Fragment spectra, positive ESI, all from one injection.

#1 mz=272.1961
272.1976:100[C13H26N3O3+ (precursor)] 185.1286:18[C9H17N2O2+] 128.1335:2 128.1046:4 88.0753:12[C4H10NO+] 86.0570:3
Call: C13H26N3O3+; most likely C13H25N3O3 as [M+H]+. No structure assigned. A better scan would help confirm this. Confidence 0.71. tR 1039 s.

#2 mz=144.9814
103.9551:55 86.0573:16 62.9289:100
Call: Likely inorganic or metal-containing ion. A better scan would help confirm this. Confidence 0.78. tR 955 s.

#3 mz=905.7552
905.7548:100[C59H101O6+ (precursor)] 625.5164:12[C41H69O4+] 623.5039:12[C41H67O4+] 621.4837:8[C41H65O4+] 605.5494:3[C39H73O4+] 603.5340:6[C39H71O4+] 601.5133:3 599.5035:2[C39H67O4+] 151.1450:2 57.0673:3
Call: Best ion formula, uncertain: C59H101O6+. Confidence 0.69. tR 1091 s.

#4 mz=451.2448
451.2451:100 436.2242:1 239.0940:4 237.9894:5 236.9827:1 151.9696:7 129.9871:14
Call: Best ion formula, uncertain: C26H36NaO5+. A better scan would help confirm this. tR 1081 s.

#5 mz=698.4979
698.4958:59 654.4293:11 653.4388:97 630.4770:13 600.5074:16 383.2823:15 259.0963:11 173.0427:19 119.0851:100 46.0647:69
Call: Precursor loses C2H7N to 653.4388. By mass alone: 119.0851 C9H11+, 46.0647 C2H8N+. No formula scored well. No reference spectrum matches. tR 929 s.

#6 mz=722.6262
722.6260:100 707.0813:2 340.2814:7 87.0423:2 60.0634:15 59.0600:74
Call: The ion is C42H85NNaO6+. Another ion of the same compound would help confirm this. tR 969 s.

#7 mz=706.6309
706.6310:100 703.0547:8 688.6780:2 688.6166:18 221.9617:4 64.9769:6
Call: Best ion formula, uncertain: C42H85NNaO5+. Another ion of the same compound would help confirm this. tR 993 s.

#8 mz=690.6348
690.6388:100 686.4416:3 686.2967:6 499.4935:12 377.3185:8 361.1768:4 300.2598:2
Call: Best ion formula, uncertain: C42H85NNaO4+. Another ion of the same compound would help confirm this. tR 994 s.

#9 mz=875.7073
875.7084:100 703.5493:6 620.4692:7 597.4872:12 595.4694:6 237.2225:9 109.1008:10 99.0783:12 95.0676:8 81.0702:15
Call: C55H96NaO6+; most likely C55H96O6 as [M+Na]+. No structure assigned. tR 1056 s.

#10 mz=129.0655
42.9866:8 42.3885:22 42.2087:4 42.0331:100[C2H4N+]
Call: The ion is C5H9N2O2+. A better scan would help confirm this. Confidence 0.97. tR 1069 s.

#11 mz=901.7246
901.7263:100[C57H98NaO6+ (precursor)] 833.6244:2 621.9752:2 621.4838:18 600.5061:4 599.5030:10 97.1009:2[C7H13+] 95.0847:4[C7H11+] 81.0690:4[C6H9+] 67.0530:6
Call: Best ion formula, uncertain: C57H98NaO6+. tR 1059 s.

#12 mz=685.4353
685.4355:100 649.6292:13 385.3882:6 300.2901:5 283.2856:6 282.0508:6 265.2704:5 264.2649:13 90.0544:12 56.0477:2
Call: The ion is C42H63NaO4P+. Another ion of the same compound would help confirm this. tR 981 s.

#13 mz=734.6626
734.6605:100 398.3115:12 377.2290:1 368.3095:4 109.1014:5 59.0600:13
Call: The ion is C44H89NNaO5+. Another ion of the same compound would help confirm this. tR 997 s.

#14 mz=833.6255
833.6252:100[C51H86NaO7+ (precursor)] 621.4831:14 599.5037:5[C39H67O4+] 553.3841:28[C33H54NaO5+] 531.4009:4 275.1610:4[C15H24NaO3+] 263.2379:5 235.1306:29[C12H20NaO3+] 99.0792:6 81.0702:5[C6H9+]
Call: Best ion formula, uncertain: C51H86NaO7+. Confidence 0.72. tR 1060 s.
Ranked candidates for C51H86O7 [M+Na]+: CCC=CCC1C(O)CCC1CC(=O)OCC(COC(=O)CCCCCCCC=CCC=CCCCCC)OC(=O)CCCCCCCC=CCC=CCCCCC: 0.25 | CCC=CCC1C(O)CCC1CC(=O)OC(COC(=O)CCCCCCCC=CCC=CCCCCC)COC(=O)CCCCCCCC=CCC=CCCCCC: 0.09 | something else: 0.66

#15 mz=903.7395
903.7405:100[C59H99O6+ (precursor)] 623.5008:11[C41H67O4+] 621.4857:12[C41H65O4+] 602.5225:2 601.5184:7[C39H69O4+] 263.2351:5[C18H31O+] 83.0849:4[C6H11+] 81.0695:3[C6H9+] 55.0538:3[C4H7+] 53.0371:2
Call: Best ion formula, uncertain: C59H99O6+. tR 1075 s.

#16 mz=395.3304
395.3300:47[C28H43O+ (precursor)] 337.2874:38[C25H37+] 187.1471:31[C14H19+] 157.0995:23 133.0995:35 97.0633:53 83.0855:28[C6H11+] 83.0479:27 69.0700:100[C5H9+] 57.0690:34[C4H9+]
Call: C28H43O+; most likely C28H42O as [M+H]+. No structure assigned. Class: Steroids and steroid derivatives. Confidence 0.72. tR 916 s.
Ranked candidates for C28H42O [M+H]+: CC(C)C(C)C=CC(C)C1CCC2C3C=CC4=CC(=O)CCC4(C)C3CCC12C: 0.32 | CC(C)C(C)C=CC(C)C1CCC2C1CCC1C3(C)CCC(=O)C=C3C=CC21C: 0.10 | something else: 0.58

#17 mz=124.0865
107.0718:22 94.2310:33 51.0227:22[C4H3+] 42.0334:100[C2H4N+]
Call: C6H10N3+; most likely C6H9N3 as [M+H]+. No structure assigned. Confidence 0.78. tR 1025 s.
Ranked candidates for C6H9N3 [M+H]+: benzene-1,3,5-triamine, Nc1cc(N)cc(N)c1: 0.28 | 3,3'-Iminobispropanenitrile, N#CCCNCCC#N: 0.06 | 2-amino-4,6-dimethylpyrimidine, Cc1cc(C)nc(N)n1: 0.05 | something else: 0.61

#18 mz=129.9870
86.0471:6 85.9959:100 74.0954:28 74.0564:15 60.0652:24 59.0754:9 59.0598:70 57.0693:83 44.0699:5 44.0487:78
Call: No formula scored well. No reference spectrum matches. tR 1031 s.

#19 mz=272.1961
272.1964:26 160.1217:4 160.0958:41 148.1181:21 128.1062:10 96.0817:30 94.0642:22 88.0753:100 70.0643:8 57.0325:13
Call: Tentative formulas, best first: C13H26N3O3+ (score 0.66, explains 63%). Top candidate: [M+H]+ of C13H25N3O3. If C13H26N3O3+: fragment formulas: 160.0958 C7H14NO3+, 128.1062 C7H14NO+, 94.0642 C6H8N+, 88.0753 C4H10NO+, 70.0643 C4H8N+, 57.0325 C3H5O+. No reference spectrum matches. tR 1082 s.

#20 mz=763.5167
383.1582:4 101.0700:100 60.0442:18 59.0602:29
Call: By mass alone: 101.0700 C4H9N2O+, 60.0442 C2H6NO+, 59.0602 C2H7N2+. No formula scored well. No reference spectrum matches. tR 1003 s.

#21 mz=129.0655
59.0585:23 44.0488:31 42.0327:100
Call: The ion is C5H9N2O2+. A better scan would help confirm this. tR 1039 s.

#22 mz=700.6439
600.6083:10[C41H78NO+] 300.2887:30[C18H38NO2+] 282.2786:66[C18H36NO+] 265.2514:37[C18H33O+] 264.2682:43[C18H34N+] 123.1181:11 109.1004:15[C8H13+] 85.1005:14[C6H13+] 81.0695:11[C6H9+] 60.0441:100[C2H6NO+]
Call: A weak lead: Cer 42:0;O5, C42H85NO6, [M+H]+. Confidence 0.77. tR 967 s.

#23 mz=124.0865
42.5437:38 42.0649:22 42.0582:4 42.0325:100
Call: C6H10N3+; most likely C6H9N3 as [M+H]+. No structure assigned. tR 1035 s.

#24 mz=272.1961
272.1949:54[C13H26N3O3+ (precursor)] 185.1281:35[C9H17N2O2+] 126.0886:21 116.0697:23[C5H10NO2+] 100.1112:41[C6H14N+] 88.0750:100[C4H10NO+]
Call: Best ion formula, uncertain: C13H26N3O3+. A better scan would help confirm this. Confidence 0.69. tR 1007 s.

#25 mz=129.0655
43.0167:37 42.3301:4 42.0333:100[C2H4N+]
Call: Best ion formula, uncertain: C5H9N2O2+. Confidence 0.73. tR 1030 s.

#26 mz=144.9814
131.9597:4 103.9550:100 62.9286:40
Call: The ion is C2H7ClO3P+. A better scan would help confirm this. Much of the strong signal is not assigned to this ion. tR 1008 s.

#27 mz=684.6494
684.6514:61[C42H86NO5+ (precursor)] 667.6475:10 666.6417:100[C42H84NO4+] 648.6282:6[C42H82NO3+] 636.6239:3 630.6200:6[C42H80NO2+] 384.3790:5 300.2871:6 282.2798:38[C18H36NO+] 281.1786:3
Call: A weak lead: Cer 42:0;O4, C42H85NO5, [M+H]+. Confidence 0.55. tR 982 s.

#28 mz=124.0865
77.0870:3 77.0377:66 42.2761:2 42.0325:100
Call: C6H10N3+; most likely C6H9N3 as [M+H]+. No structure assigned. tR 1044 s.

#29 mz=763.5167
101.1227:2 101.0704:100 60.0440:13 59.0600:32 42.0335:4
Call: By mass alone: 101.0704 C4H9N2O+, 60.0440 C2H6NO+, 59.0600 C2H7N2+. No formula scored well. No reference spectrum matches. tR 970 s.

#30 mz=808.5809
808.5840:11[C44H84NNaO8P+ (precursor)] 749.5062:13[C41H75NaO8P+] 625.5142:68 603.5356:24 466.2369:10 146.9818:100[C2H5NaO4P+] 123.1171:15[C9H15+] 111.1171:6[C8H15+] 86.0953:26[C5H12N+] 81.0685:12
Call: Best ion formula, uncertain: C44H84NNaO8P+. Class: Glycerophospholipids. Confidence 0.77. tR 937 s.

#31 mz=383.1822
383.1807:100[C21H28NaO5+ (precursor)] 337.2160:1 337.1406:25[C19H22NaO4+] 327.2834:1 327.2455:2 327.1952:21 257.0764:21
Call: Best ion formula, uncertain: C21H28NaO5+. Confidence 0.60. tR 1071 s.

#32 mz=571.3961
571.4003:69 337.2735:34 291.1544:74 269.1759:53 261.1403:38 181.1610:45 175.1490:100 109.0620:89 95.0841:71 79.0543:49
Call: By mass alone: 79.0543 C6H7+. No formula scored well. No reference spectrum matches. tR 967 s.

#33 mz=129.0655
109.6145:6 43.0170:100[C2H3O+] 42.8577:9 42.3159:9 42.2156:17 42.0334:78[C2H4N+] 41.8853:22
Call: Best ion formula, uncertain: C5H9N2O2+. Confidence 0.73. tR 1032 s.

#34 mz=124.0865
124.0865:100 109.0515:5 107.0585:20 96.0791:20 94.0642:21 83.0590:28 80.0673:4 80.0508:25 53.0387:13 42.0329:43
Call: The ion is C6H10N3+. tR 1054 s.

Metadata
Organism: Aspergillus section Flavi
Mass spectrometer: Agilent Quadrupole Time-of-Flight LC/MS
Run details: extract: isopropanol:ethyl acetate (1:3) with 1% formic acid; time: 7 days; medium: Czapek yeast agar (CYA); material: agar culture plugs
Dataset: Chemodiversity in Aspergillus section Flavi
